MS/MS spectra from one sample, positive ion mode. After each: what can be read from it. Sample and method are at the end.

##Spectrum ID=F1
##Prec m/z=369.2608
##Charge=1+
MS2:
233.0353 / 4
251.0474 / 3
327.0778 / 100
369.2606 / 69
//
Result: Composition C19H38NaO5+; not identified further. Another ion of the same compound would help confirm this. It comes off at 20.3 min.

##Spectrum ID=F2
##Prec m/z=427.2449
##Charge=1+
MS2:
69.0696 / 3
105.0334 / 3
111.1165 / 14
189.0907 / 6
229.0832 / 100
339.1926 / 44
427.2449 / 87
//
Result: Tentative composition C24H36NaO5+. A better scan would help confirm this. (p = 0.88). It comes off at 20.4 min.

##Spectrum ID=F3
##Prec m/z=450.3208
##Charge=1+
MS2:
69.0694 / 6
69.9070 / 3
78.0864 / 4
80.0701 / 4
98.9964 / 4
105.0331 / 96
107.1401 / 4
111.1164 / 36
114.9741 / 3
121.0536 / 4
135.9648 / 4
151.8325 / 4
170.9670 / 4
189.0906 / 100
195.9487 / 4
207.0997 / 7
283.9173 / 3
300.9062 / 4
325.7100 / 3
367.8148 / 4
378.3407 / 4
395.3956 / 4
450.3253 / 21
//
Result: Tentative composition C26H44NO5+. Likely class: Benzene and substituted derivatives. A better scan would help confirm this. (p = 0.79). It comes off at 20.4 min.

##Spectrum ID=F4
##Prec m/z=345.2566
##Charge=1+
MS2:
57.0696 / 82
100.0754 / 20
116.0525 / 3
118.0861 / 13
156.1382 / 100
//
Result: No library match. Tentative formulas, best first: C18H37N2O2S+ (93% of fragment height). Small ions: 156.1382 C9H18NO+, 118.0861 C5H12NO2+, 100.0754 C5H10NO+, 57.0696 C4H9+. It comes off at 20.5 min.

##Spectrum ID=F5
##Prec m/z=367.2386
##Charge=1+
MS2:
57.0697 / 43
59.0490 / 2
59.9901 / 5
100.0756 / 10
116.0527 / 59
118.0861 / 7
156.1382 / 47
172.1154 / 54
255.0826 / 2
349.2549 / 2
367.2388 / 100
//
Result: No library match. No formula scored well. Small ions: 156.1382 C9H18NO+, 118.0861 C5H12NO2+, 100.0756 C5H10NO+, 57.0697 C4H9+. It comes off at 20.5 min.

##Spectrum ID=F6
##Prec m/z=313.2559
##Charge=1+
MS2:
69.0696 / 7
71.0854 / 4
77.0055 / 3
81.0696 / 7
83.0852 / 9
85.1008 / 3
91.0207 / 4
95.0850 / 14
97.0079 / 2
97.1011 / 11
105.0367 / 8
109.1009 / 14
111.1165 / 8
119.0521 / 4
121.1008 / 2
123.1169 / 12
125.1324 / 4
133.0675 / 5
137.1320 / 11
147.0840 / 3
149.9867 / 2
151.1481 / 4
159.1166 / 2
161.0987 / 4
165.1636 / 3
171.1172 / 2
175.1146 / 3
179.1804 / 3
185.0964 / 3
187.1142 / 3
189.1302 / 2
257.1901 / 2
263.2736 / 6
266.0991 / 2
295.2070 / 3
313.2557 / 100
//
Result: Tentative composition C19H37OS+. (p = 0.85). It comes off at 20.6 min.

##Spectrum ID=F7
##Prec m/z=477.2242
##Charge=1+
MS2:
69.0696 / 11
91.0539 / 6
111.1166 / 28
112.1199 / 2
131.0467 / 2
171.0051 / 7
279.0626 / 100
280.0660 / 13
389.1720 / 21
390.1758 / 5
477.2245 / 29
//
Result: Tentatively CC(C)C(=O)OCC(C)(C)C(OC(=O)c1ccccc1C(=O)OCc1ccccc1)C(C)C or a related isomer (C27H34O6, [M+Na]+). Likely class: Benzene and substituted derivatives. (p = 0.56). It comes off at 20.6 min.
Possible structures for C27H34O6 [M+Na]+ (probability): CC(C)C(=O)OCC(C)(C)C(OC(=O)c1ccccc1C(=O)OCc1ccccc1)C(C)C 56%; CCCC(=O)OCC(C)(C)C(OC(=O)c1ccccc1C(=O)OCc1ccccc1)C(C)C 8%; CC(C)C(=O)OC(C(C)C)C(C)(C)COC(=O)c1ccccc1C(=O)OCc1ccccc1 (in silico) 3%; none of these 33%

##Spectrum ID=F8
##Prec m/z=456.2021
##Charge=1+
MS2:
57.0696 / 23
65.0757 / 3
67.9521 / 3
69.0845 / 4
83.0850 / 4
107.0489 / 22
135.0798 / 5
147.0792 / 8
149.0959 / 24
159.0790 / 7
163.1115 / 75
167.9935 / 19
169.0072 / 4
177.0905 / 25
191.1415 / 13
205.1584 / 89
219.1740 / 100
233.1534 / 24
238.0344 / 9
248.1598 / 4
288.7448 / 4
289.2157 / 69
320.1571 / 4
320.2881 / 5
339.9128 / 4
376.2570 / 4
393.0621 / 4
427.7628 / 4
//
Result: Ion C26H34NO2S2+, likely [M+H]+ of C26H33NO2S2; structure open. (p = 0.73). It comes off at 20.7 min.

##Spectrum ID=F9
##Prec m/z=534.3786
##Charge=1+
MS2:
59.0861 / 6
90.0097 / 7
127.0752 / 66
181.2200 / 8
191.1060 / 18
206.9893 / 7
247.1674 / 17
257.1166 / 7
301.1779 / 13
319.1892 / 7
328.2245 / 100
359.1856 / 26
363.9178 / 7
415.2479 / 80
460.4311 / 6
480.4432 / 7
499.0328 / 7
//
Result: Tentative composition C31H52NO6+. Another ion of the same compound would help confirm this. (p = 0.73). It comes off at 20.8 min.

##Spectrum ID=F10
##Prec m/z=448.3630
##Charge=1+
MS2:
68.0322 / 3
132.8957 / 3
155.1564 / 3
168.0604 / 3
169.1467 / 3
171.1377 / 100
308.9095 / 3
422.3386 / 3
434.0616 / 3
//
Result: Composition C24H50NO6+; not identified further. A better scan would help confirm this. (p = 0.97). It comes off at 20.8 min.

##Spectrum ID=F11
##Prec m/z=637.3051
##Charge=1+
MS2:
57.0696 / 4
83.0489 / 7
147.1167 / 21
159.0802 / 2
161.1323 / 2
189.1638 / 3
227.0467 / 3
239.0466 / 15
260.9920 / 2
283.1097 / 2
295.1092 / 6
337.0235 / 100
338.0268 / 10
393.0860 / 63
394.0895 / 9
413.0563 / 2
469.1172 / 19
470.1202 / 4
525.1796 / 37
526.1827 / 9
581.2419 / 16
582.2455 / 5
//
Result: Ion C33H51O8P2+, likely [M+H]+ of C33H50O8P2; structure open. Likely class: Organic phosphoric acids and derivatives. (p = 0.80). It comes off at 20.9 min.
Possible structures for C33H50O8P2 [M+H]+ (probability): CC(C)(C)c1ccc(OP2(=O)OCC3(CO2)COP(=O)(Oc2ccc(C(C)(C)C)cc2C(C)(C)C)OC3)c(C(C)(C)C)c1 48%; none of these 52%

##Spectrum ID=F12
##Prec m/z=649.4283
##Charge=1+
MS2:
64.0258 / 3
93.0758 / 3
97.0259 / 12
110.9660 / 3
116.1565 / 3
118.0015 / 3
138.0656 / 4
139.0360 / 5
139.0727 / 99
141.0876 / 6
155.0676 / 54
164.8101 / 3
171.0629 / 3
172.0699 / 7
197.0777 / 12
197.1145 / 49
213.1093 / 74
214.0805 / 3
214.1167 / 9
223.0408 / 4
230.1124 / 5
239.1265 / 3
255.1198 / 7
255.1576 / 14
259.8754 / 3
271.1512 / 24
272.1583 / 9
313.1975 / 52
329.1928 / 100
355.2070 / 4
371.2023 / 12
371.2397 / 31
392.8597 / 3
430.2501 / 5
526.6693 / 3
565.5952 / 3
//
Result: Tentative composition C35H62NaO9+. (p = 0.53). It comes off at 20.9 min.

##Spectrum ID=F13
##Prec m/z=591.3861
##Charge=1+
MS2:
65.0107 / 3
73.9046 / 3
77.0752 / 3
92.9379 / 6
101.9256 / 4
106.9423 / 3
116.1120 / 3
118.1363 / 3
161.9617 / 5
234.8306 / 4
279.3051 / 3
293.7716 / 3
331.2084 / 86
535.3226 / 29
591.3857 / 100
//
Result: Peaks explained: 535.3226 C28H48NaO8+, 331.2084 C15H32NaO6+. Tentative composition C32H56NaO8+. (p = 0.73). It comes off at 21.1 min.

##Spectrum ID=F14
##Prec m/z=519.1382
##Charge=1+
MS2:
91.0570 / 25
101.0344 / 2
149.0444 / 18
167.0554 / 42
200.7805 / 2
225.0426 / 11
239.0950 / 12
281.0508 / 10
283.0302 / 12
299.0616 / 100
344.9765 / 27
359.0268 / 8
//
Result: Reads as siloxane background ion. (p = 0.95). It comes off at 21.1 min.

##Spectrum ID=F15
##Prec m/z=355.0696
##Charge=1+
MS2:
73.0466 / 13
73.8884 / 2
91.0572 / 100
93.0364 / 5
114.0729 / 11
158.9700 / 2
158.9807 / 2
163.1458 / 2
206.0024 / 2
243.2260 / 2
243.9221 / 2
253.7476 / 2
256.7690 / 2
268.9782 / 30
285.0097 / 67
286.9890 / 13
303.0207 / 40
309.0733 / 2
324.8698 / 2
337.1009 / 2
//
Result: Reads as siloxane background ion. (p = 0.95). It comes off at 21.1 min.

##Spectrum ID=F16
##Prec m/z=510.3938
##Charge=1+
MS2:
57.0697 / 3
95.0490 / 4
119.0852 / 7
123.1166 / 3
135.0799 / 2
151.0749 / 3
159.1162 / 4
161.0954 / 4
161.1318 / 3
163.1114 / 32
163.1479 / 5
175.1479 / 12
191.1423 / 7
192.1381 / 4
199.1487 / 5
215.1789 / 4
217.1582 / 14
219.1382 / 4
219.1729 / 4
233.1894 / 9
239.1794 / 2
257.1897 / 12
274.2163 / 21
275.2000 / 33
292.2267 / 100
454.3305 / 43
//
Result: Fragment formulas: 454.3305 C29H44NO3+, 292.2267 C18H30NO2+. Ion C33H52NO3+, likely [M+H]+ of C33H51NO3; structure open. (p = 0.82). It comes off at 21.3 min.

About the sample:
Source given for the study: environmental samples
Acquired on: Q Exactive
Preparation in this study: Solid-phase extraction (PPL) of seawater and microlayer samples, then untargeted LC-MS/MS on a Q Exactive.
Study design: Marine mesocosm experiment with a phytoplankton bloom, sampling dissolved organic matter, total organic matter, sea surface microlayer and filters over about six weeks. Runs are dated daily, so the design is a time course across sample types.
This injection: setting: seaspray mesocosm; material: filter; extract: solid-phase extraction (PPL)
Study: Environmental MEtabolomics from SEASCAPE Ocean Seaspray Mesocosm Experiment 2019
